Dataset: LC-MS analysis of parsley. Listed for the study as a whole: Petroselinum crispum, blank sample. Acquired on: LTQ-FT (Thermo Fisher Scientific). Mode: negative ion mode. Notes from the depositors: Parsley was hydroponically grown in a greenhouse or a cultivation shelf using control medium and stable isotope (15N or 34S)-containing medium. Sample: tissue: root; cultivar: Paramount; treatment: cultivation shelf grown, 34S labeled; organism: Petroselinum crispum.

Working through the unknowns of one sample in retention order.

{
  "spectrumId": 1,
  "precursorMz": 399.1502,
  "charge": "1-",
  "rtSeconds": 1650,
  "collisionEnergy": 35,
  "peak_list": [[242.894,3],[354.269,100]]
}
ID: Tentative composition C15H27O12-. This scan alone may not settle the call. Much of the strong signal is not assigned to this ion.

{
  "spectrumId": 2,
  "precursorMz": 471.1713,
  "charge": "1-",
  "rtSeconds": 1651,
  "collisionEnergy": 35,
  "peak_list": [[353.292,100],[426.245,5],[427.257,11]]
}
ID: Tentative composition C18H31O14-. This scan alone may not settle the call. Much of the strong signal is not assigned to this ion.

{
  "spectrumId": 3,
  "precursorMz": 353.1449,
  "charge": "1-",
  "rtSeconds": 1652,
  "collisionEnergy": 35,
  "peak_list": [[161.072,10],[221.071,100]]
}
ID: Tentative composition C14H25O10-. This ion alone may not settle the call. Much of the strong signal is not assigned to this ion.

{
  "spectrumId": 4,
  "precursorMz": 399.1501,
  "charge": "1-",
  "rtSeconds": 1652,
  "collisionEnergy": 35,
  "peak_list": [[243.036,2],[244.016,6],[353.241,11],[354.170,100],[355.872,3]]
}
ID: Composition C15H27O12-; not identified further. This ion alone may not settle the call. Much of the strong signal is not assigned to this ion.

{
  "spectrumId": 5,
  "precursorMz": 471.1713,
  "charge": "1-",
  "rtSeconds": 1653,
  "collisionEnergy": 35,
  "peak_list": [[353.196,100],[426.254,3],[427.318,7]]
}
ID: Tentative composition C18H31O14-. This scan alone may not settle the call. Much of the strong signal is not assigned to this ion.

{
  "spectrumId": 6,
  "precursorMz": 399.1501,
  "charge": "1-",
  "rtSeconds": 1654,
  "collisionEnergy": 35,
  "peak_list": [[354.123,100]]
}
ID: Tentative composition C15H27O12-. This ion alone may not settle the call. Much of the strong signal is not assigned to this ion.

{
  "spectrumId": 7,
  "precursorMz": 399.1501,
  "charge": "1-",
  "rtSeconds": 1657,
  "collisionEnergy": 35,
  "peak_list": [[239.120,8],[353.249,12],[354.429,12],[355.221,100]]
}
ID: Tentative composition C15H27O12-. This ion alone may not settle the call. Much of the strong signal is not assigned to this ion.

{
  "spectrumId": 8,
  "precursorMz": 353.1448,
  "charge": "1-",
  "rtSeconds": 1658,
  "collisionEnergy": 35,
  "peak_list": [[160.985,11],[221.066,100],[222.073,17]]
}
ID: Tentative composition C14H25O10-. This scan alone may not settle the call. (p = 0.90).
Fragment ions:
221.066: C8H13O7- (C6H12O3 lost)

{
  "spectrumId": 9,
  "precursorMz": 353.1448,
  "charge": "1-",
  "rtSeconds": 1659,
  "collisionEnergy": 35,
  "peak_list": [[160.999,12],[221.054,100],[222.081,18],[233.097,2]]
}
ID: Tentative composition C14H25O10-. This ion alone may not settle the call. Much of the strong signal is not assigned to this ion.

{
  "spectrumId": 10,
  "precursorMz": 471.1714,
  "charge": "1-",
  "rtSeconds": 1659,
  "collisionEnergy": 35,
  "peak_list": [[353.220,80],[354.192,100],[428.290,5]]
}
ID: Tentative composition C18H31O14-. This scan alone may not settle the call.

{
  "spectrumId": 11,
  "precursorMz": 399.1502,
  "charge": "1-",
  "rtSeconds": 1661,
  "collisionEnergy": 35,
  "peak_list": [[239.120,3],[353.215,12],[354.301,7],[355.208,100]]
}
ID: Composition C15H27O12-; not identified further. This ion alone may not settle the call. Much of the strong signal is not assigned to this ion.

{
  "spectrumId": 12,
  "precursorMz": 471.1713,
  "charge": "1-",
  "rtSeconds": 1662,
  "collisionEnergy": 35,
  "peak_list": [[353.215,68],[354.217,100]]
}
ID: Tentative composition C18H31O14-. This scan alone may not settle the call. Much of the strong signal is not assigned to this ion.

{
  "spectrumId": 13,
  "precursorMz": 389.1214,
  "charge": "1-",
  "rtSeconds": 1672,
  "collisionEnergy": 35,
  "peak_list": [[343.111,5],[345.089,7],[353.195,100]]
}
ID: Tentative composition C14H26ClO10-. This ion alone may not settle the call. Much of the strong signal is not assigned to this ion.

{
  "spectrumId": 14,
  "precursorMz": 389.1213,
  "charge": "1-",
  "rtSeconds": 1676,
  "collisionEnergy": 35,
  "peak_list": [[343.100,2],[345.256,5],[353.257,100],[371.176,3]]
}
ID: Tentative composition C14H26ClO10-. This ion alone may not settle the call. Much of the strong signal is not assigned to this ion.

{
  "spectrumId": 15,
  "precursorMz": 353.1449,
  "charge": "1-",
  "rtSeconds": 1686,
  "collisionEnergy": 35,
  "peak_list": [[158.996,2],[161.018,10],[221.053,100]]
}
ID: Tentative composition C14H25O10-. This scan alone may not settle the call.

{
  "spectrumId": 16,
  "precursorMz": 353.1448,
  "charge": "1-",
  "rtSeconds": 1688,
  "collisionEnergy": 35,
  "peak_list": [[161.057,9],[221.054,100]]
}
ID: Tentative composition C14H25O10-. This scan alone may not settle the call. Much of the strong signal is not assigned to this ion.

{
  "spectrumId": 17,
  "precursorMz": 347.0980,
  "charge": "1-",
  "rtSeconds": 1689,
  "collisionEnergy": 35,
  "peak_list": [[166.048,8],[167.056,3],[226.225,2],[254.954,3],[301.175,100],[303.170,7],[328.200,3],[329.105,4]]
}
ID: Tentative composition C14H19O10-. This scan alone may not settle the call. Much of the strong signal is not assigned to this ion.

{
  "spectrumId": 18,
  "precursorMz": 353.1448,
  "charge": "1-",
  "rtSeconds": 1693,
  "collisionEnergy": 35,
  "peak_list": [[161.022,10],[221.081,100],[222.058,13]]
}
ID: Tentatively CCCOC1OC(CO)C(O)C(O)C1OC1OCC(O)C(O)C1O or a related isomer (C14H26O10, [M-H]-). This scan alone may not settle the call. (p = 0.67).
Fragment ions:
221.081: C12H13O4- (C2H12O6 lost)
Ranked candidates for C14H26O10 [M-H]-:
CCCOC1OC(CO)C(O)C(O)C1OC1OCC(O)C(O)C1O, p=24%
CCCOC1OC(COC2OCC(O)C(O)C2O)C(O)C(O)C1O, p=3%
not listed, p=73%

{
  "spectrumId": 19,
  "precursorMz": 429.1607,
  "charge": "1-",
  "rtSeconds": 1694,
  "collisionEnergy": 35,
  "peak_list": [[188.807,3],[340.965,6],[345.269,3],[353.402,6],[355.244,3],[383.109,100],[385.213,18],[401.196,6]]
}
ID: Formula candidates: C29H21N2O2- (score 0.20, explains 32%).

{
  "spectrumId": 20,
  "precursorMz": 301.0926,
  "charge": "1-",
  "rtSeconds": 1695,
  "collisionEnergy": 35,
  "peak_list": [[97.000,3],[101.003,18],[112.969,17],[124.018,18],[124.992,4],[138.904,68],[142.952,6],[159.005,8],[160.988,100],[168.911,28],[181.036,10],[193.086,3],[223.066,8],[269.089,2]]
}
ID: Tentative composition C13H17O8-. This ion alone may not settle the call. Much of the strong signal is not assigned to this ion.

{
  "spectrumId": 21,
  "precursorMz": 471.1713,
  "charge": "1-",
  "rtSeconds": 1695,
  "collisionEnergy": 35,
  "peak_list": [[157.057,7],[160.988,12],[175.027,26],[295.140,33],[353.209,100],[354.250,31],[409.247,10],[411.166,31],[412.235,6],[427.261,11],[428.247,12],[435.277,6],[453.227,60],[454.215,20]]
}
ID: Tentative composition C18H31O14-. Much of the strong signal is not assigned to this ion.

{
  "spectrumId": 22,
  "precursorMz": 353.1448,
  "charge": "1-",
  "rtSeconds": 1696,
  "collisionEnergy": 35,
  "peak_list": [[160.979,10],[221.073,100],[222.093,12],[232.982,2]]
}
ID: Composition C14H25O10-; not identified further. This scan alone may not settle the call. Much of the strong signal is not assigned to this ion.

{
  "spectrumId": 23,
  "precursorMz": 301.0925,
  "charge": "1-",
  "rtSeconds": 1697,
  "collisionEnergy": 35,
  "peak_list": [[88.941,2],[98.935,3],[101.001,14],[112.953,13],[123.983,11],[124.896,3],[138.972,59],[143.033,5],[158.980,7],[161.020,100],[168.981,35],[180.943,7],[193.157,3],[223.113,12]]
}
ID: Tentative composition C13H17O8-. This ion alone may not settle the call. Much of the strong signal is not assigned to this ion.

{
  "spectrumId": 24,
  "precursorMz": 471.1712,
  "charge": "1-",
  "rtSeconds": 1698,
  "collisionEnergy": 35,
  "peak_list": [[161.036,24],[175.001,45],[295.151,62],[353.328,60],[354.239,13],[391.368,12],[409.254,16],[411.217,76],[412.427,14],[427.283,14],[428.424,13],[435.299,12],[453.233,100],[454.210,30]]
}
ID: Tentative composition C18H31O14-. This scan alone may not settle the call. Much of the strong signal is not assigned to this ion.

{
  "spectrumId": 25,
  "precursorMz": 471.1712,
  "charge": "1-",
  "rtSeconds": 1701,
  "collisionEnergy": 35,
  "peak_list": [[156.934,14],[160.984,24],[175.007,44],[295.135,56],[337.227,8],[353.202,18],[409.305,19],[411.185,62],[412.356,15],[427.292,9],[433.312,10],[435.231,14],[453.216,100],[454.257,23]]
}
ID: Tentative composition C18H31O14-. This scan alone may not settle the call. Much of the strong signal is not assigned to this ion.

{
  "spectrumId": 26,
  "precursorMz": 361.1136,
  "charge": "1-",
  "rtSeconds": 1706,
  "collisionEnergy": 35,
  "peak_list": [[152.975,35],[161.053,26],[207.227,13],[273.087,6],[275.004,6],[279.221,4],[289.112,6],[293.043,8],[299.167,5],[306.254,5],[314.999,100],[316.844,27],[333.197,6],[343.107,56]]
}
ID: Tentative composition C15H21O10-. Much of the strong signal is not assigned to this ion.

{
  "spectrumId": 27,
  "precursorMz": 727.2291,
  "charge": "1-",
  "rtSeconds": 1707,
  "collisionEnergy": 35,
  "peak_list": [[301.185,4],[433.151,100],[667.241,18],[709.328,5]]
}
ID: Formula candidates: C23H44N4O20P- (score 0.49, explains 75%).

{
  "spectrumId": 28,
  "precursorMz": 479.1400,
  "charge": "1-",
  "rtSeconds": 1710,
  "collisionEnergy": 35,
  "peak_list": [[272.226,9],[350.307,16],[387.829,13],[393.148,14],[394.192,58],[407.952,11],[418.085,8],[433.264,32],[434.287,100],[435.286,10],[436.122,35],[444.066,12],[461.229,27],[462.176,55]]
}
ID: Tentative composition C19H27O14-. This ion alone may not settle the call. Much of the strong signal is not assigned to this ion.

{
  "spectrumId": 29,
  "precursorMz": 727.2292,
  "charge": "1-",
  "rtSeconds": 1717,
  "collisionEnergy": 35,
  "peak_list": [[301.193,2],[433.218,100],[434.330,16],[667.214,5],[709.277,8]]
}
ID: Formula candidates: C27H44N4O15PS- (score 0.22, explains 82%).
